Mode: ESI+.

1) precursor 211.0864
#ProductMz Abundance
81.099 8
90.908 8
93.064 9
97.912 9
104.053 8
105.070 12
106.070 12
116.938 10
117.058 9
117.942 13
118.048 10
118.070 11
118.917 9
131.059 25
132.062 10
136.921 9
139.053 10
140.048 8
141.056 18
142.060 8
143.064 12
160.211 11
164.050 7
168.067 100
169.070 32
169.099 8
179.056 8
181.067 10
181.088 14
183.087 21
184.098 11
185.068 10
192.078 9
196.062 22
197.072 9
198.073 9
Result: Peaks explained: 197.072 C12H9N2O+, 139.053 C11H7+. C13H11N2O+; most likely C13H10N2O as [M+H]+. No structure assigned. Much of the strong signal is not assigned to this ion. RT = 4.3 min

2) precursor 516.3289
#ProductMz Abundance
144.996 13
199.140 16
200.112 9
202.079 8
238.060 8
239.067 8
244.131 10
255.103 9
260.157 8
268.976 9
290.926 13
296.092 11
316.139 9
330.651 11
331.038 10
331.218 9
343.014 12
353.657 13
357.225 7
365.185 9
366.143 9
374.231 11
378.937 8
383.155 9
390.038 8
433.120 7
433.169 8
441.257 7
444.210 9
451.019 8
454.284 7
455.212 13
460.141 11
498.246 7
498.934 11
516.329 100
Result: The ion is C28H47NNaO6+. Another ion of the same compound would help confirm this. Much of the strong signal is not assigned to this ion. RT = 5.6 min

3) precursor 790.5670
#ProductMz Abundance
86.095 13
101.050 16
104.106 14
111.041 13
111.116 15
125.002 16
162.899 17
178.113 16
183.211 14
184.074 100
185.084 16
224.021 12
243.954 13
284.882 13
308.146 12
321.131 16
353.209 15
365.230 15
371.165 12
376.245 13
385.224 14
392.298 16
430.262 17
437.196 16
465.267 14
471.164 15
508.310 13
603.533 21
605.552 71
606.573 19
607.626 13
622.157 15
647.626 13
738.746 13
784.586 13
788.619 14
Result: By mass alone: 111.116 C8H15+, 104.106 C5H14NO+. RT = 7.9 min

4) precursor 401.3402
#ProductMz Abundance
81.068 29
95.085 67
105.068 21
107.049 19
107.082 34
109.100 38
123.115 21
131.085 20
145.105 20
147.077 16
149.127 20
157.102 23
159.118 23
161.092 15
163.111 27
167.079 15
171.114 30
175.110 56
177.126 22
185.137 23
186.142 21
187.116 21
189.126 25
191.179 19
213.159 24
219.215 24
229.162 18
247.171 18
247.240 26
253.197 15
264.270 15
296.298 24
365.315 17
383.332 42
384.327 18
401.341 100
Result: Fragments: 383.332 C27H43O+, 175.110 C12H15O+, 95.085 C7H11+. The ion is C27H45O2+. RT = 9.7 min

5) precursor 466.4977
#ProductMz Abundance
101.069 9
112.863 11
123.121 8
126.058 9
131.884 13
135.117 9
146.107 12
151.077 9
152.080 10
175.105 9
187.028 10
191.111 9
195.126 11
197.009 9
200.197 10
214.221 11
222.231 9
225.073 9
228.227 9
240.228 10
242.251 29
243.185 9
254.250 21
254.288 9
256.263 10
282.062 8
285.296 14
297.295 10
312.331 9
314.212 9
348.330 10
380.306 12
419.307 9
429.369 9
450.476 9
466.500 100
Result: Ion formula probably C31H64NO+. A better scan would help confirm this. Much of the strong signal is not assigned to this ion. RT = 10.5 min

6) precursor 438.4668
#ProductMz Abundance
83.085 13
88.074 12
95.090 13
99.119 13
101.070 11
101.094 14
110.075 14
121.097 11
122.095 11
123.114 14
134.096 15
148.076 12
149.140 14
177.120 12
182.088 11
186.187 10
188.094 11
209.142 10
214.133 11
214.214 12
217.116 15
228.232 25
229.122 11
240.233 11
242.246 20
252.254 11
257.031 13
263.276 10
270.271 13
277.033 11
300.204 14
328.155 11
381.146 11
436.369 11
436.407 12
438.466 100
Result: Fragments: 242.246 C15H32NO+, 228.232 C14H30NO+, 83.085 C6H11+. Ion formula probably C29H60NO+. Much of the strong signal is not assigned to this ion. RT = 10.7 min

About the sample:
Species: Pseudomonas aeruginosa
Mass spectrometer: maXis
Run details: strain: PACF09; treatment: bicarbonate
Data set: Bicarbonate and Pseudomonas 3D
Keywords: 3D Microbial culture
